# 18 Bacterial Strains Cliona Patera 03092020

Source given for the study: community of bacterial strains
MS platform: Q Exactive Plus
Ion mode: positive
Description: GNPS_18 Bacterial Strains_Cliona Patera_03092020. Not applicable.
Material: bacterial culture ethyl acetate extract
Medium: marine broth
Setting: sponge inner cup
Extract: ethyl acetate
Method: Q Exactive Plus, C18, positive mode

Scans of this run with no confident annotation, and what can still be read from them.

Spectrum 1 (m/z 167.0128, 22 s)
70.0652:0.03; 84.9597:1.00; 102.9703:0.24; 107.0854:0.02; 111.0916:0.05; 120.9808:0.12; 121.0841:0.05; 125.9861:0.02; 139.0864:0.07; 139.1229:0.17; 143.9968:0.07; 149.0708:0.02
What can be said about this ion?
Likely inorganic or metal-containing ion.

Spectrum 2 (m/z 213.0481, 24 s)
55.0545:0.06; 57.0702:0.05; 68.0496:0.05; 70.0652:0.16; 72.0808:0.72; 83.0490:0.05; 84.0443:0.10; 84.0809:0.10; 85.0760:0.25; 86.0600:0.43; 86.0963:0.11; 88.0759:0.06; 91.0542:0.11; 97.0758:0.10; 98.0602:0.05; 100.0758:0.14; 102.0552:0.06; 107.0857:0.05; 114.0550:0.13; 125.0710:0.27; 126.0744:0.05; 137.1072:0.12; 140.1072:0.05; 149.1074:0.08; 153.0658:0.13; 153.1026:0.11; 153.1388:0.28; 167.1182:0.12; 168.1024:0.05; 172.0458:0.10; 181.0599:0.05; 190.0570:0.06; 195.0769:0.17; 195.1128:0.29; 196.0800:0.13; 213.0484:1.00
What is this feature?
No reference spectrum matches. No formula scored well. Low-mass fragments fit 114.0550 C5H8NO2+, 102.0552 C4H8NO2+, 88.0759 C4H10NO+, 86.0600 C4H8NO+, 85.0760 C4H9N2+, 84.0443 C4H6NO+.

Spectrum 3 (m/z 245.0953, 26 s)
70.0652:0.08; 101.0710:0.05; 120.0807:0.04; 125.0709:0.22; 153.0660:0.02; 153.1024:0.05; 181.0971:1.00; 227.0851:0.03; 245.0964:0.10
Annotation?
Tentatively Cyclo(L-Pro-OMet), C[S+]([O-])CCC1NC(=O)C2CCCN2C1=O or a related isomer (C10H16N2O3S, [M+H]+). Class: Carboxylic acids and derivatives.
Chance of each structure for C10H16N2O3S [M+H]+: 61% Cyclo(L-Pro-OMet), C[S+]([O-])CCC1NC(=O)C2CCCN2C1=O | 39% none of these
Peak formulas, by exact mass: m/z 245.0964 C10H17N2O3S+ precursor | m/z 181.0971 C9H13N2O2+ | m/z 153.1024 C8H13N2O+ | m/z 125.0709 C6H9N2O+ | m/z 101.0710 C4H9N2O+ | m/z 70.0652 C4H8N+

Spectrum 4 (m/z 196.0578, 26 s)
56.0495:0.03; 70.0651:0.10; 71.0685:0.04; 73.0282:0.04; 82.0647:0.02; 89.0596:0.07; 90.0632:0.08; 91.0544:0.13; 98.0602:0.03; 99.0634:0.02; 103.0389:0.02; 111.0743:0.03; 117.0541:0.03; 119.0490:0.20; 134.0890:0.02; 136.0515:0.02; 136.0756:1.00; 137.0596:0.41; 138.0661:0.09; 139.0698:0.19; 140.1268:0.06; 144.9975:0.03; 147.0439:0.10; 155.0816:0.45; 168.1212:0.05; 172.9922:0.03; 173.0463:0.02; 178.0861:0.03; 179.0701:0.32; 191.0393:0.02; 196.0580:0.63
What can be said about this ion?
Tentative composition C7H11NNaO4+. Another ion of the same compound would help confirm this. Much of the strong signal is not assigned to this ion.

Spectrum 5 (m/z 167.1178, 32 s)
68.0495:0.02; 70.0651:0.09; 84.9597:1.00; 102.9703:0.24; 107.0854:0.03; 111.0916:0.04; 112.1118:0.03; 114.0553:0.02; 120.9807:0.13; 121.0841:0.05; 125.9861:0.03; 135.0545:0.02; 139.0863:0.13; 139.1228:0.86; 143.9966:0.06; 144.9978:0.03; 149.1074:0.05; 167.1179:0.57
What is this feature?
Tentative composition C9H15N2O+.

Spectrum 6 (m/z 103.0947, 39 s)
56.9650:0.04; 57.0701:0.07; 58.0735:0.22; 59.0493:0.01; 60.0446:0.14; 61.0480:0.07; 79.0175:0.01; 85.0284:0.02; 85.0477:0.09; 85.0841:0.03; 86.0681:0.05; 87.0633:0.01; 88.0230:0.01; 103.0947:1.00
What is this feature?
Ion formula C5H12NO+; adduct and structure open. What was isolated is the M+1 isotope of that ion.

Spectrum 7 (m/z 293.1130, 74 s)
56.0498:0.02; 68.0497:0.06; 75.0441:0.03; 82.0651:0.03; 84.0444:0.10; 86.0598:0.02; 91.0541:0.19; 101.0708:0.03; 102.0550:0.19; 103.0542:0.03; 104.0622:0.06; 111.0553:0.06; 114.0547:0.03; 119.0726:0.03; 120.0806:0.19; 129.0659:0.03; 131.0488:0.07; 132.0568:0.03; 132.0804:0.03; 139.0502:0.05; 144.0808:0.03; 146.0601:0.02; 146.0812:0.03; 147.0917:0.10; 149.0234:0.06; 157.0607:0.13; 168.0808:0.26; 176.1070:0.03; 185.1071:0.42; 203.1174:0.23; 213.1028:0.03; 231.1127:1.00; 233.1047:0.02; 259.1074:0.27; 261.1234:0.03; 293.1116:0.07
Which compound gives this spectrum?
Likely formula C14H16N2O5 ([M+H]+, ion C14H17N2O5+).
Peak formulas, by exact mass: m/z 293.1116 C14H17N2O5+ precursor | m/z 231.1127 C13H15N2O2+ | m/z 203.1174 C12H15N2O+ | m/z 185.1071 C12H13N2+ | m/z 168.0808 C12H10N+ | m/z 157.0607 C6H9N2O3+ | m/z 149.0234 C8H5O3+ | m/z 147.0917 C9H11N2+ | m/z 139.0502 C6H7N2O2+ | m/z 131.0488 C9H7O+ | m/z 120.0806 C8H10N+ | m/z 111.0553 C5H7N2O+ | m/z 102.0550 C4H8NO2+ | m/z 91.0541 C7H7+ | m/z 84.0444 C4H6NO+ | m/z 68.0497 C4H6N+

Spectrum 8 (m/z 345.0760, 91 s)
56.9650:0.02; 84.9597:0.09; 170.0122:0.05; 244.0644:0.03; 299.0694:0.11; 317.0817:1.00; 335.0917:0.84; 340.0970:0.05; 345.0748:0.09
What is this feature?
Tentative composition C21H13O5+.
Peak formulas, by exact mass: m/z 345.0748 C21H13O5+ precursor | m/z 317.0817 C20H13O4+ | m/z 299.0694 C20H11O3+

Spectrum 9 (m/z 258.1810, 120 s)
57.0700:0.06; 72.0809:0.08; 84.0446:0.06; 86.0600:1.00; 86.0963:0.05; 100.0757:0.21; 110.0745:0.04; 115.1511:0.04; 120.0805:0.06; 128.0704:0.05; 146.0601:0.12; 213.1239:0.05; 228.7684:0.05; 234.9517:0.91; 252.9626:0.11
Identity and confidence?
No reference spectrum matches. No formula scored well. Low-mass fragments fit 120.0805 C8H10N+, 100.0757 C5H10NO+, 86.0600 C4H8NO+, 84.0446 C4H6NO+, 72.0809 C4H10N+, 57.0700 C4H9+.

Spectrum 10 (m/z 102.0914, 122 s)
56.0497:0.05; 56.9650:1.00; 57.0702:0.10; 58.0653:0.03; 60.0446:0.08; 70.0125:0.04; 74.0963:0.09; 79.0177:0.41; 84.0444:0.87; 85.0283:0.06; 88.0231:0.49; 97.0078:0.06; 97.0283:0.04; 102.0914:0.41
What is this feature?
Ion formula C5H12NO+; adduct and structure open. Much of the strong signal is not assigned to this ion.

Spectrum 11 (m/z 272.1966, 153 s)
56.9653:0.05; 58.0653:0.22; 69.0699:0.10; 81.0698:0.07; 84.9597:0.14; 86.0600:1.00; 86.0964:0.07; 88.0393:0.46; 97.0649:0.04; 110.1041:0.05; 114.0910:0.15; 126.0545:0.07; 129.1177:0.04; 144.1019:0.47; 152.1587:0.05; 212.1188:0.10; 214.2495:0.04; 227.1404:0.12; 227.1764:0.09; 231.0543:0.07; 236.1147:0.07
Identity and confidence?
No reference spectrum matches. Tentative formulas, best first: C13H26N3O3+, score 0.27. Low-mass fragments fit 144.1019 C7H14NO2+, 88.0393 C3H6NO2+, 86.0964 C5H12N+, 86.0600 C4H8NO+, 81.0698 C6H9+, 69.0699 C5H9+, 58.0653 C3H8N+.

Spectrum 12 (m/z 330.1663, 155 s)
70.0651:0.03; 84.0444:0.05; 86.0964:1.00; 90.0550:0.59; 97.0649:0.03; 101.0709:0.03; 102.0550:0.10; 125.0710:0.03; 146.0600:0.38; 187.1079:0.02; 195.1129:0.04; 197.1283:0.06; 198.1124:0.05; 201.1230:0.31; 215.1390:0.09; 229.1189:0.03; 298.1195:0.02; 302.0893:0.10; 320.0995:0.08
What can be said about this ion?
Likely formula C14H23N3O6 ([M+H]+, ion C14H24N3O6+).
Peak formulas, by exact mass: m/z 215.1390 C10H19N2O3+ | m/z 201.1230 C9H17N2O3+ | m/z 198.1124 C10H16NO3+ | m/z 197.1283 C10H17N2O2+ | m/z 195.1129 C10H15N2O2+ | m/z 146.0600 C9H8NO+ | m/z 102.0550 C4H8NO2+ | m/z 90.0550 C3H8NO2+ | m/z 86.0964 C5H12N+ | m/z 84.0444 C4H6NO+

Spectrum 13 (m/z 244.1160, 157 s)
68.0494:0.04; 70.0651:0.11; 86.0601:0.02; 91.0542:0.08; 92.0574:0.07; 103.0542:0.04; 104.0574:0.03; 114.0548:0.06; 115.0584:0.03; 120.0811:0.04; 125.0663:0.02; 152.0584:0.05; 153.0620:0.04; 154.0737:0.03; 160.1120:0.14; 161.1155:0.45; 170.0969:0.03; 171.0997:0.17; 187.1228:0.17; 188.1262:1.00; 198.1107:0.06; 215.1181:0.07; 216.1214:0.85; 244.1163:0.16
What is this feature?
Ion formula C14H15N2O2+; adduct and structure open. What was isolated is the M+1 isotope of that ion.

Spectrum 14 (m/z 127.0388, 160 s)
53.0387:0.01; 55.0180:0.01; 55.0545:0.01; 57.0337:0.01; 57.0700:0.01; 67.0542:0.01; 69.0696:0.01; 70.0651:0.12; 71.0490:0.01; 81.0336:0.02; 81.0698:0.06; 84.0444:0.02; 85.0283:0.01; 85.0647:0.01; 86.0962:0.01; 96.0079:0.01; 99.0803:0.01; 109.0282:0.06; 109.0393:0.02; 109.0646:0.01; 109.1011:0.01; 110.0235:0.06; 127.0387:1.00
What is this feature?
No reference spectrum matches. No formula scored well. Losses from the precursor: H2O to 109.0282, CH2O2 to 81.0336. Low-mass fragments fit 96.0079 C4H2NO2+, 85.0283 C4H5O2+, 81.0336 C5H5O+, 71.0490 C4H7O+, 67.0542 C5H7+, 57.0337 C3H5O+, 55.0180 C3H3O+, 53.0387 C4H5+.

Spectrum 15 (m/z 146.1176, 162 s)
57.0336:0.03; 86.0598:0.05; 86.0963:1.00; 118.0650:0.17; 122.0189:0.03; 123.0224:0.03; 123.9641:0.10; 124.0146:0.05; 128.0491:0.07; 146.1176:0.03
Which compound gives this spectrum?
Tentative composition C7H16NO2+. May be an in-source fragment.
Peak formulas, by exact mass: m/z 146.1176 C7H16NO2+ precursor | m/z 86.0963 C5H12N+ | m/z 86.0598 C4H8NO+

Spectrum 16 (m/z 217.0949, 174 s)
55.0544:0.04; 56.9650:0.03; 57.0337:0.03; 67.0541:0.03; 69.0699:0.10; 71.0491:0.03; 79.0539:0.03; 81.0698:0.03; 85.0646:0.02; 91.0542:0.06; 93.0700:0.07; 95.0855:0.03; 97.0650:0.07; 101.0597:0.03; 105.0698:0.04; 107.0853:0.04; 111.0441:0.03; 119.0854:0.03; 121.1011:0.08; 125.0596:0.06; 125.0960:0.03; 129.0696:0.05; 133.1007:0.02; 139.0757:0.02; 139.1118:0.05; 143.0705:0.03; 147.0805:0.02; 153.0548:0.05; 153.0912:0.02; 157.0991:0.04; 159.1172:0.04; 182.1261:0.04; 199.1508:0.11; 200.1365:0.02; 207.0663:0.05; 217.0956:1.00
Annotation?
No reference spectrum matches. No formula scored well. Low-mass fragments fit 143.0705 C7H11O3+, 133.1007 C10H13+, 125.0960 C8H13O+, 121.1011 C9H13+, 119.0854 C9H11+, 111.0441 C6H7O2+, 107.0853 C8H11+, 105.0698 C8H9+, 101.0597 C5H9O2+, 97.0650 C6H9O+, 95.0855 C7H11+, 93.0700 C7H9+, 91.0542 C7H7+, 81.0698 C6H9+, 79.0539 C6H7+, 71.0491 C4H7O+, 69.0699 C5H9+, 67.0541 C5H7+, 57.0337 C3H5O+, 55.0544 C4H7+.
